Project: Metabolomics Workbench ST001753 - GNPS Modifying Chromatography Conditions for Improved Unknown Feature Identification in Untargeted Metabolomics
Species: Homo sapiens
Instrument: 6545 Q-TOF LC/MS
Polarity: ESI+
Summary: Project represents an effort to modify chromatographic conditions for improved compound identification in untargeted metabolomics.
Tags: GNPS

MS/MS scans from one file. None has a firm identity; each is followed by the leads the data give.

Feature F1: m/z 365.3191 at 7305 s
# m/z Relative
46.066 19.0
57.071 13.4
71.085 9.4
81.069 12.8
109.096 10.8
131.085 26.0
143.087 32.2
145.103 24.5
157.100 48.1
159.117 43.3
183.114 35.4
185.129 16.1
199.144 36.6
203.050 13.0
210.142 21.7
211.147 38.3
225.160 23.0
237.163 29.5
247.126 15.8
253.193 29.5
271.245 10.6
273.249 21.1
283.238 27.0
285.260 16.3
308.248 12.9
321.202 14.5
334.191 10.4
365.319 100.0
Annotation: Best ion formula, uncertain: C27H41+.

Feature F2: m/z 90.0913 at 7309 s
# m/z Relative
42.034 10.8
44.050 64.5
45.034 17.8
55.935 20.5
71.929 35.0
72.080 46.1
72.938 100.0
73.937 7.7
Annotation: Likely formula C4H11NO ([M+H]+, ion C4H12NO+). Some main peaks are unassigned, so the spectrum may be mixed.

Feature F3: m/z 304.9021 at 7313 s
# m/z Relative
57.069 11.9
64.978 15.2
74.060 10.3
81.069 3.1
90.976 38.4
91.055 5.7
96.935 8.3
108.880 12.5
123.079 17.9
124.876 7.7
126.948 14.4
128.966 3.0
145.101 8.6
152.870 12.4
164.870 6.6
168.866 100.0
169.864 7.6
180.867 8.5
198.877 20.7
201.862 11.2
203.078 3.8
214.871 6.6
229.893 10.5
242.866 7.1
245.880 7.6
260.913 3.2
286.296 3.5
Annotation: Reads as inorganic or metal-containing ion. This scan alone may not settle the call.

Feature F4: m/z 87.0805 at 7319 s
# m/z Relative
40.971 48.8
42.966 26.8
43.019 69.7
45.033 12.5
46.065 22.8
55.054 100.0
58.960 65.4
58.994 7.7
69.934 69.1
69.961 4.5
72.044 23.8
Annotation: Likely formula C5H10O ([M+H]+, ion C5H11O+). Some main peaks are unassigned, so the spectrum may be mixed.

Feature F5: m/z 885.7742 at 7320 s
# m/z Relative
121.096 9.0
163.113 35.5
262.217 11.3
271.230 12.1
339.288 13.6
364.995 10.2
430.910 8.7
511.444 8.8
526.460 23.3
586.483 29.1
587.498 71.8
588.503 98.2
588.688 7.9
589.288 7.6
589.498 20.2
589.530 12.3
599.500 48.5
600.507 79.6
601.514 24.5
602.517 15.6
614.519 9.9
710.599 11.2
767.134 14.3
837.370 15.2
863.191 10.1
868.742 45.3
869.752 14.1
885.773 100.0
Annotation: By mass alone: 121.096 C4H13N2O2+.

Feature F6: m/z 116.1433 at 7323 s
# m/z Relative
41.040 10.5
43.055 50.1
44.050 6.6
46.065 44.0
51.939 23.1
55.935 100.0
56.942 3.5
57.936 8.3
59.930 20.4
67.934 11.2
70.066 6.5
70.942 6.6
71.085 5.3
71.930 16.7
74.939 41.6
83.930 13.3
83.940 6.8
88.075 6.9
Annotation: Likely formula C7H17N ([M+H]+, ion C7H18N+). Some main peaks are unassigned, so the spectrum may be mixed.

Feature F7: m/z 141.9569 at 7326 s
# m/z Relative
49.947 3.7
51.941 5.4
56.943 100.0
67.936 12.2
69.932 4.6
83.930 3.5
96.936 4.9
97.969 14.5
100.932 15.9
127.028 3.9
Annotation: Reads as inorganic or metal-containing ion.

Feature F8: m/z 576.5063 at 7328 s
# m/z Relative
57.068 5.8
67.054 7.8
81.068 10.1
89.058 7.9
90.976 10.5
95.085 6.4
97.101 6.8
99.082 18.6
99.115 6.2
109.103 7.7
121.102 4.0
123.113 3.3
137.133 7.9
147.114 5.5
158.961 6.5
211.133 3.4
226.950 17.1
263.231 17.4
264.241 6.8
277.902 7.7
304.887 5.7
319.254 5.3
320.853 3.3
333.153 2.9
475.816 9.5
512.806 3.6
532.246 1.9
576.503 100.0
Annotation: By mass alone: 137.133 C10H17+, 97.101 C7H13+, 67.054 C5H7+.

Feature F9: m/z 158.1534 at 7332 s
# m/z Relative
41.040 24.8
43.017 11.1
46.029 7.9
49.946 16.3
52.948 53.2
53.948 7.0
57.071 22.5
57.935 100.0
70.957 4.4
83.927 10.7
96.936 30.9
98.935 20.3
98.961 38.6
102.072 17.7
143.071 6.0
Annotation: Best ion formula, uncertain: C9H20NO+. This spectrum alone may not be enough to confirm it. Some main peaks are unassigned, so the spectrum may be mixed.

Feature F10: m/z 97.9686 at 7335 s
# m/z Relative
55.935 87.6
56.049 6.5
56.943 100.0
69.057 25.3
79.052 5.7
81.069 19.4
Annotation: Reads as inorganic or metal-containing ion.

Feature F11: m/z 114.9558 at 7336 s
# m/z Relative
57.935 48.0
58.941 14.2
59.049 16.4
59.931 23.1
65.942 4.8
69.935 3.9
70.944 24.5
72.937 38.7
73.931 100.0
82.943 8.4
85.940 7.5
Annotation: Reads as inorganic or metal-containing ion.

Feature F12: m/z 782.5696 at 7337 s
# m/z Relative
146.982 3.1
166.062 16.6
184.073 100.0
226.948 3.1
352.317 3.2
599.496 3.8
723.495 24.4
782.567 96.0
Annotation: Tentatively the lipid PC 36:4 (C44H80NO8P, [M+H]+).

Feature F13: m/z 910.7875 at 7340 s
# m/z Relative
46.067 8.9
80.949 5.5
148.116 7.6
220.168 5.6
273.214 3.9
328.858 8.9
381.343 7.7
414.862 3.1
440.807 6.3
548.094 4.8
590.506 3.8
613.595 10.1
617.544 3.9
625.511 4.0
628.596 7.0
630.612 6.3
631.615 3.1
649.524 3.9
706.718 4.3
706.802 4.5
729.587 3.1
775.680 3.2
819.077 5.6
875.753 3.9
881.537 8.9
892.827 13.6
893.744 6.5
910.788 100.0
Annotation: Best ion formula, uncertain: C58H104NO6+.

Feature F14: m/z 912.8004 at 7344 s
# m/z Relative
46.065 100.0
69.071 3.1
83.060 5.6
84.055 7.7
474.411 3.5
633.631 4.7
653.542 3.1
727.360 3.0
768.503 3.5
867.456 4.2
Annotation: Best ion formula, uncertain: C58H106NO6+.

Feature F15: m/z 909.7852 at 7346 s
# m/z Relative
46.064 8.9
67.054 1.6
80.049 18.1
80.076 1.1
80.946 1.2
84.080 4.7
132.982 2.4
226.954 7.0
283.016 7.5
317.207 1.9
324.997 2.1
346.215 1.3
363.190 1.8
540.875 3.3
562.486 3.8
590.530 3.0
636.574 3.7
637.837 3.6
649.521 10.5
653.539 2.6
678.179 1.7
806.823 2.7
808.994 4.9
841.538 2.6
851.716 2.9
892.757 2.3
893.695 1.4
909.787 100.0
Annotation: Neutral losses: NH3 to 892.757. By mass alone: 84.080 C5H10N+, 80.049 C5H6N+, 46.064 C2H8N+. Possible markers: 84.080 (lysine or pipecolate immonium).

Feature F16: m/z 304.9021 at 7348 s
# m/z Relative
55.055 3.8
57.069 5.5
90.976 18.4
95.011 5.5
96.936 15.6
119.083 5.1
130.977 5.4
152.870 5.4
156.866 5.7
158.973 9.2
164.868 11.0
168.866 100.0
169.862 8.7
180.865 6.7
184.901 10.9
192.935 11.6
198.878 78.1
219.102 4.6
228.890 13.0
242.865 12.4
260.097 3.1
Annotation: Reads as inorganic or metal-containing ion.

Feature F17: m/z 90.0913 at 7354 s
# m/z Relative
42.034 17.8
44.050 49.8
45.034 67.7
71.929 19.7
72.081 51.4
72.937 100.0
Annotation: Likely formula C4H11NO ([M+H]+, ion C4H12NO+). Class: Organonitrogen compounds.
Chance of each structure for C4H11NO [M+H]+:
- 34% 2-(ethylamino)ethanol, CCNCCO
- 19% Dimethylethanolamine, CN(C)CCO
- 47% other

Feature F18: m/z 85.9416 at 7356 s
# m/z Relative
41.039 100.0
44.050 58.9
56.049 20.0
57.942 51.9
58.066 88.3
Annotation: Not annotated.

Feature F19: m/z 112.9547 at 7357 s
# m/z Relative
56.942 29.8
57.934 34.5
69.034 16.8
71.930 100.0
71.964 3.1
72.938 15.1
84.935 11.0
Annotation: Reads as inorganic or metal-containing ion.
